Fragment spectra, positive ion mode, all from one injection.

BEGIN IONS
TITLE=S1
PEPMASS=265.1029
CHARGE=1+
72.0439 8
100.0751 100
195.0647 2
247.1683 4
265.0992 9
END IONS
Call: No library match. Formula: undetermined. Fragments with one fitting formula: 100.0751 C5H10NO+, 72.0439 C3H6NO+. tR 7.7 min.

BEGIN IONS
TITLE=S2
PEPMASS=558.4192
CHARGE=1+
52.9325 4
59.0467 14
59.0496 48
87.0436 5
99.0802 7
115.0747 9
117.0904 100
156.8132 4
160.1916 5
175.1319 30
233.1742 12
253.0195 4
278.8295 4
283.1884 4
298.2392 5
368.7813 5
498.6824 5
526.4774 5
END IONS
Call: [M+NH4]+ of C27H56O10; best candidate, uncertain: PPG (9), CC(O)COC(C)COC(C)COC(C)COC(C)COC(C)COC(C)COC(C)COC(C)CO. tR 7.7 min.
Assigned peaks: 59.0496: C3H7O+; 87.0436: C4H7O2+; 99.0802: C6H11O+; 115.0747: C6H11O2+; 117.0904: C6H13O2+; 175.1319: C9H19O3+; 233.1742: C12H25O4+; 283.1884: C16H27O4+
Candidates for C27H56O10 [M+NH4]+, with the chance of each: 69% PPG (9), CC(O)COC(C)COC(C)COC(C)COC(C)COC(C)COC(C)COC(C)COC(C)CO; 31% something else

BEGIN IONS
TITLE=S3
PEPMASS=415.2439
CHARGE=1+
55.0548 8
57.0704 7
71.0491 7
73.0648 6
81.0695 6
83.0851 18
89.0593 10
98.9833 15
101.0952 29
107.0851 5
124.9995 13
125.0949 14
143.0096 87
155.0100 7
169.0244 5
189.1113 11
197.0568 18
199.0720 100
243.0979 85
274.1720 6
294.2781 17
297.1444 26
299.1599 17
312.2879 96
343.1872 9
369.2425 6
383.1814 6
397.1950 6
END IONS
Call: Ion C18H40O8P+, likely [M+H]+ of C18H39O8P; structure open. tR 8.1 min.
Assigned peaks: 55.0548: C4H7+; 57.0704: C4H9+; 71.0491: C4H7O+; 73.0648: C4H9O+; 81.0695: C6H9+; 83.0851: C6H11+; 89.0593: C4H9O2+; 98.9833: H4O4P+; 101.0952: C6H13O+; 107.0851: C8H11+; 124.9995: C2H6O4P+; 125.0949: C8H13O+; 143.0096: C2H8O5P+; 155.0100: C3H8O5P+; 169.0244: C4H10O5P+; 189.1113: C9H17O4+; 197.0568: C6H14O5P+; 199.0720: C6H16O5P+; 243.0979: C8H20O6P+; 297.1444: C12H26O6P+; 299.1599: C12H28O6P+; 343.1872: C14H32O7P+ loss of C4H8O
Candidates for C18H39O8P [M+H]+, with the chance of each: 24% bis(2-butoxyethyl) 2-(3-hydroxybutoxy)ethyl phosphate, CCCCOCCOP(=O)(OCCOCCCC)OCCOCCC(C)O; 10% bis(2-butoxyethyl) 2-(4-hydroxybutoxy)ethyl phosphate, CCCCOCCOP(=O)(OCCOCCCC)OCCOCCCCO; 5% bis(2-butoxyethyl) 2-(2-hydroxybutoxy)ethyl phosphate, CCCCOCCOP(=O)(OCCOCCCC)OCCOCC(O)CC (in silico); 61% something else

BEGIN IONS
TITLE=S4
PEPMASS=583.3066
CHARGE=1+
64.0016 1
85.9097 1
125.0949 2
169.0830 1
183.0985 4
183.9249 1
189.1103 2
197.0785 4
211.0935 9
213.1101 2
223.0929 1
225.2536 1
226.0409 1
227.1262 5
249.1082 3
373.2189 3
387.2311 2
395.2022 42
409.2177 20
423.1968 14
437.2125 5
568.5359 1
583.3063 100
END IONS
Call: Tentative composition C28H48NaO11+. tR 8.1 min.
Assigned peaks: 125.0949: C8H13O+; 183.0985: C8H16NaO3+; 189.1103: C9H17O4+; 211.0935: C9H16NaO4+; 227.1262: C12H19O4+; 249.1082: C12H18NaO4+; 373.2189: C17H34NaO7+; 395.2022: C19H32NaO7+; 409.2177: C20H34NaO7+; 423.1968: C20H32NaO8+; 437.2125: C21H34NaO8+; 583.3063: C28H48NaO11+ precursor

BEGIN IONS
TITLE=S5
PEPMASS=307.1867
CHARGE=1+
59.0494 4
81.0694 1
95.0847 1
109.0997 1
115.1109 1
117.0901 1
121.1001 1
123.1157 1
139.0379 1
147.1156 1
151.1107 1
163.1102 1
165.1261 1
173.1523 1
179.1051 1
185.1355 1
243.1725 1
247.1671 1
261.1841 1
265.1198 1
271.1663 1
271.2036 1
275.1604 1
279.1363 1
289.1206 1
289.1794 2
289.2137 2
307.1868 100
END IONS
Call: Tentative composition C16H28NaO4+. tR 8.1 min.
Assigned peaks: 59.0494: C3H7O+; 81.0694: C6H9+; 95.0847: C7H11+; 109.0997: C8H13+; 115.1109: C7H15O+; 117.0901: C6H13O2+; 121.1001: C9H13+; 123.1157: C9H15+; 139.0379: C7H7O3+; 147.1156: C11H15+; 151.1107: C10H15O+; 163.1102: C11H15O+; 165.1261: C11H17O+; 173.1523: C10H21O2+; 179.1051: C11H15O2+; 247.1671: C16H23O2+ loss of H5NaO2; 275.1604: C15H24NaO3+ loss of CH4O; 307.1868: C16H28NaO4+ precursor

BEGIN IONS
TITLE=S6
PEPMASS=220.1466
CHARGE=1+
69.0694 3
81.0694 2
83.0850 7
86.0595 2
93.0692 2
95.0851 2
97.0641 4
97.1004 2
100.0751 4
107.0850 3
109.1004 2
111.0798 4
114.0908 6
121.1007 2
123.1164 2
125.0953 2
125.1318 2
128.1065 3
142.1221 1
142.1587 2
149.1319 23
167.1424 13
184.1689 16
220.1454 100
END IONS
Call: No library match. Formula: undetermined. Neutral losses: HCl to 184.1689. Fragments with one fitting formula: 167.1424 C11H19O+, 149.1319 C11H17+, 142.1587 C9H20N+, 128.1065 C7H14NO+, 125.1318 C9H17+, 114.0908 C6H12NO+, 100.0751 C5H10NO+, 97.1004 C7H13+, 86.0595 C4H8NO+, 83.0850 C6H11+, 69.0694 C5H9+. tR 8.2 min.

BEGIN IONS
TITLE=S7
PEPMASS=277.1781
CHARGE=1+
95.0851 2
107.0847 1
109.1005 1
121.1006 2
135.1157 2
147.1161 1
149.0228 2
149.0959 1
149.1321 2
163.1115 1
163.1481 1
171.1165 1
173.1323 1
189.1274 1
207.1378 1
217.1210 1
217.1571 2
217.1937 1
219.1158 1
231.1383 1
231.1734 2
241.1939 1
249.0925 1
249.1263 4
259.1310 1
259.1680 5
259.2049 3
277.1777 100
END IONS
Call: Tentative composition C17H25O3+. Possibly formed in the source. tR 8.2 min.
Assigned peaks: 95.0851: C7H11+; 107.0847: C8H11+; 109.1005: C8H13+; 121.1006: C9H13+; 135.1157: C10H15+; 147.1161: C11H15+; 149.0228: C8H5O3+; 149.0959: C10H13O+; 149.1321: C11H17+; 163.1115: C11H15O+; 163.1481: C12H19+; 171.1165: C13H15+; 173.1323: C13H17+; 189.1274: C13H17O+ loss of C4H8O2; 207.1378: C13H19O2+ loss of C4H6O; 217.1210: C14H17O2+ loss of C3H8O; 217.1571: C15H21O+ loss of C2H4O2; 231.1734: C16H23O+ loss of CH2O2; 259.1680: C17H23O2+ loss of H2O; 277.1777: C17H25O3+ precursor

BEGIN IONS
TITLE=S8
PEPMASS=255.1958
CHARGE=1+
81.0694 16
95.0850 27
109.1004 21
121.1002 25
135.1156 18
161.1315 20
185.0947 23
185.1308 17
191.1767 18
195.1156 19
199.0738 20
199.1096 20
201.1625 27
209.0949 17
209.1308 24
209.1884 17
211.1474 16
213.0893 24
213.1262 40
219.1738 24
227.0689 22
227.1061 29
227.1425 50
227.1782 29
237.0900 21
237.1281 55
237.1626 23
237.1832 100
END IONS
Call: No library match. Formula: undetermined. Neutral losses: 2 H2O to 219.1738. Fragments with one fitting formula: 135.1156 C10H15+, 121.1002 C9H13+, 109.1004 C8H13+, 95.0850 C7H11+, 81.0694 C6H9+. tR 8.2 min.

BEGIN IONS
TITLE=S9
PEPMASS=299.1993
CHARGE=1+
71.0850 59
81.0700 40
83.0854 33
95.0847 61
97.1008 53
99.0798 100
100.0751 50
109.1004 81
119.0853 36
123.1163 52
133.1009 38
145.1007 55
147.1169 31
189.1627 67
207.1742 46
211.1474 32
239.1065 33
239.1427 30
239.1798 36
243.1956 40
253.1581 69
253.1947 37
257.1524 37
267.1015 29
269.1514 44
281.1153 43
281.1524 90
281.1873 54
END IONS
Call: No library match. Formula: undetermined. Neutral losses: C3H6 to 257.1524, CH2O2 to 253.1947, C2H6O to 253.1581. Fragments with one fitting formula: 145.1007 C11H13+, 133.1009 C10H13+, 123.1163 C9H15+, 119.0853 C9H11+, 109.1004 C8H13+, 99.0798 C6H11O+, 97.1008 C7H13+, 95.0847 C7H11+, 83.0854 C6H11+, 81.0700 C6H9+, 71.0850 C5H11+. tR 8.2 min.

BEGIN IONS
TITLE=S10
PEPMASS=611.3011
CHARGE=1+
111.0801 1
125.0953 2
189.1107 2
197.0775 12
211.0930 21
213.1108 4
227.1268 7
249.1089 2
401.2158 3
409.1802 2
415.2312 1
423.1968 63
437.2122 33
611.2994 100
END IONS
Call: Tentative composition C29H48NaO12+. tR 8.3 min.
Assigned peaks: 197.0775: C8H14NaO4+; 211.0930: C9H16NaO4+; 213.1108: C11H17O4+; 227.1268: C12H19O4+; 401.2158: C20H33O8+; 423.1968: C20H32NaO8+; 437.2122: C21H34NaO8+; 611.2994: C29H48NaO12+ precursor

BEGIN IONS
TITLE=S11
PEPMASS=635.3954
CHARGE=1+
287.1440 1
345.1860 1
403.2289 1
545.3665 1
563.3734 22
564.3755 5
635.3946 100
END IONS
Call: Ion C30H60NaO12+, likely [M+Na]+ of C30H60O12; structure open. This ion alone may not settle the call. tR 8.3 min.
Assigned peaks: 345.1860: C15H30NaO7+; 563.3734: C27H56NaO10+ loss of C3H4O2; 635.3946: C30H60NaO12+ precursor

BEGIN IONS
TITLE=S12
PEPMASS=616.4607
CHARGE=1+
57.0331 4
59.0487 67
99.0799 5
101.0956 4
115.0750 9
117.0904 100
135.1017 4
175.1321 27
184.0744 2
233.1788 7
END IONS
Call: [M+NH4]+ of C30H62O11, probably PPG (10), CC(O)COC(C)COC(C)COC(C)COC(C)COC(C)COC(C)COC(C)COC(C)COC(C)CO. Likely class: Organooxygen compounds. tR 8.3 min.
Assigned peaks: 59.0487: C3H7O+; 99.0799: C6H11O+; 115.0750: C6H11O2+; 117.0904: C6H13O2+; 175.1321: C9H19O3+
Candidates for C30H62O11 [M+NH4]+, with the chance of each: 81% PPG (10), CC(O)COC(C)COC(C)COC(C)COC(C)COC(C)COC(C)COC(C)COC(C)COC(C)CO; 6% CC(O)COC(C)COC(C)COC(C)COC(C)COCC(C)OCC(C)OCC(C)OCC(C)OCC(C)O; 13% something else

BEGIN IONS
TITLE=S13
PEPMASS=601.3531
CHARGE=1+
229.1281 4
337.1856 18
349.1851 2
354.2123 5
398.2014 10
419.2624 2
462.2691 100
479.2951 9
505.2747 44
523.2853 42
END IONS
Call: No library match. Formula: undetermined. tR 8.3 min.

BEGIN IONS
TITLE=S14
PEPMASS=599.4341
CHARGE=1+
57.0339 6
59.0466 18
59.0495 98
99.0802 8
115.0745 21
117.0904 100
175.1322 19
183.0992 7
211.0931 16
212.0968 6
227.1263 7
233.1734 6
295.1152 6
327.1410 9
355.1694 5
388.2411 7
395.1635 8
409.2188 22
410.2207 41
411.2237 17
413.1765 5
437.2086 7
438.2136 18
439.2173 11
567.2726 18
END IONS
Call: [M+H]+ of C30H62O11; best candidate, uncertain: PPG (10), CC(O)COC(C)COC(C)COC(C)COC(C)COC(C)COC(C)COC(C)COC(C)COC(C)CO. Likely class: Organooxygen compounds. This scan alone may not settle the call. tR 8.4 min.
Assigned peaks: 57.0339: C3H5O+; 59.0495: C3H7O+; 99.0802: C6H11O+; 115.0745: C6H11O2+; 117.0904: C6H13O2+; 175.1322: C9H19O3+; 227.1263: C12H19O4+; 233.1734: C12H25O4+
Candidates for C30H62O11 [M+H]+, with the chance of each: 56% PPG (10), CC(O)COC(C)COC(C)COC(C)COC(C)COC(C)COC(C)COC(C)COC(C)COC(C)CO; 14% CC(O)COC(C)COC(C)COC(C)COC(C)COCC(C)OCC(C)OCC(C)OCC(C)OCC(C)O; 30% something else

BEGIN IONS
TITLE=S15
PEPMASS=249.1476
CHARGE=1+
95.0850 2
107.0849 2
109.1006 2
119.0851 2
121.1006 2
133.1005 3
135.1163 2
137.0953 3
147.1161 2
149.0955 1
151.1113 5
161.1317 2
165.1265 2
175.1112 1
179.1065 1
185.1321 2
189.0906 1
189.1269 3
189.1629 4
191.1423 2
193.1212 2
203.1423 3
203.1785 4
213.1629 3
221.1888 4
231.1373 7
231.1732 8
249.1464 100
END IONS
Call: Ion C15H21O3+, likely [M+H]+ of C15H20O3; structure open. tR 8.4 min.
Assigned peaks: 95.0850: C7H11+; 107.0849: C8H11+; 109.1006: C8H13+; 119.0851: C9H11+; 121.1006: C9H13+; 133.1005: C10H13+; 135.1163: C10H15+; 137.0953: C9H13O+; 147.1161: C11H15+; 149.0955: C10H13O+; 151.1113: C10H15O+ loss of C5H6O2; 161.1317: C12H17+ loss of C3H4O3; 165.1265: C11H17O+ loss of C4H4O2; 175.1112: C12H15O+ loss of C3H6O2; 179.1065: C11H15O2+ loss of C4H6O; 185.1321: C14H17+ loss of CH2O2 + H2O; 189.0906: C12H13O2+ loss of C3H8O; 189.1269: C13H17O+ loss of C2H4O2; 191.1423: C13H19O+ loss of C2H2O2; 193.1212: C12H17O2+ loss of C3H4O; 203.1423: C14H19O+ loss of CH2O2; 231.1373: C15H19O2+ loss of H2O; 249.1464: C15H21O3+ precursor

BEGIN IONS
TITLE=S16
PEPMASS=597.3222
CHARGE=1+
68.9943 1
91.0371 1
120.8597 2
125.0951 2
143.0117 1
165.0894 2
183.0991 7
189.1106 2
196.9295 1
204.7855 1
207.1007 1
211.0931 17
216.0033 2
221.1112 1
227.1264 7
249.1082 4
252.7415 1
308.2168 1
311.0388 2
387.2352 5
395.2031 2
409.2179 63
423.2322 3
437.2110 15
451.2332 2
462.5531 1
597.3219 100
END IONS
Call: Tentative composition C29H50NaO11+. tR 8.4 min.
Assigned peaks: 183.0991: C8H16NaO3+; 211.0931: C9H16NaO4+; 227.1264: C12H19O4+; 249.1082: C12H18NaO4+; 387.2352: C20H35O7+; 409.2179: C20H34NaO7+; 423.2322: C21H36NaO7+; 437.2110: C21H34NaO8+; 597.3219: C29H50NaO11+ precursor

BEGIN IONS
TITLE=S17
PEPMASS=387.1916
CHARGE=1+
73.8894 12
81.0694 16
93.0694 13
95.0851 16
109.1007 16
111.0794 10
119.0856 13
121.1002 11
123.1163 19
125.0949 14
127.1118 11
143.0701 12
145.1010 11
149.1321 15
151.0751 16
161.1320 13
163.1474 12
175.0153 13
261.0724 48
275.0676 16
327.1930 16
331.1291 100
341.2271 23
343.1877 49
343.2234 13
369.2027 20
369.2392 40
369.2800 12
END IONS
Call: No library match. Formula: undetermined. Neutral losses: C4H8 to 331.1291. Fragments with one fitting formula: 163.1474 C12H19+, 161.1320 C12H17+, 151.0751 C9H11O2+, 149.1321 C11H17+, 145.1010 C11H13+, 143.0701 C7H11O3+, 123.1163 C9H15+, 121.1002 C9H13+, 109.1007 C8H13+, 95.0851 C7H11+, 93.0694 C7H9+, 81.0694 C6H9+. tR 8.5 min.

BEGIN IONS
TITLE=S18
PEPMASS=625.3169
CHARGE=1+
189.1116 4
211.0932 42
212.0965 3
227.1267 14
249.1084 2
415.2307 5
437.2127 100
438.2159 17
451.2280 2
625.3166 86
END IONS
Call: Tentative composition C30H50NaO12+. tR 8.5 min.
Assigned peaks: 211.0932: C9H16NaO4+; 227.1267: C12H19O4+; 415.2307: C21H35O8+; 437.2127: C21H34NaO8+; 625.3166: C30H50NaO12+ precursor

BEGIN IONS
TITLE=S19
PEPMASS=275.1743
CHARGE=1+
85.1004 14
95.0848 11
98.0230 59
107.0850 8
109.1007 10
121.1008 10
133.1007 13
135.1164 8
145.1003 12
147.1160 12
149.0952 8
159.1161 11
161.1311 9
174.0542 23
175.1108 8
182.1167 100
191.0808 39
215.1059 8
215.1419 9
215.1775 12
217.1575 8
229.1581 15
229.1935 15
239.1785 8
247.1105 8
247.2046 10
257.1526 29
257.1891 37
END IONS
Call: Ion C16H23N2O2+, likely [M+H]+ of C16H22N2O2; structure open. This scan alone may not settle the call. tR 8.6 min.
Assigned peaks: 85.1004: C6H13+; 95.0848: C7H11+; 98.0230: C4H4NO2+; 107.0850: C8H11+; 109.1007: C8H13+; 121.1008: C9H13+; 133.1007: C10H13+; 135.1164: C10H15+; 145.1003: C11H13+; 147.1160: C11H15+; 149.0952: C10H13O+; 159.1161: C12H15+; 161.1311: C12H17+; 174.0542: C10H8NO2+; 175.1108: C12H15O+; 182.1167: C10H16NO2+ loss of C6H7N; 191.0808: C10H11N2O2+ loss of C6H12; 215.1059: C14H15O2+ loss of C2H8N2; 215.1419: C15H19O+ loss of CH4N2O; 217.1575: C15H21O+ loss of CH2N2O

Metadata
Source given for the study: environmental samples
Mass spectrometer: LTQ Orbitrap Elite
This injection: material: sea spray aerosol on filter
Title: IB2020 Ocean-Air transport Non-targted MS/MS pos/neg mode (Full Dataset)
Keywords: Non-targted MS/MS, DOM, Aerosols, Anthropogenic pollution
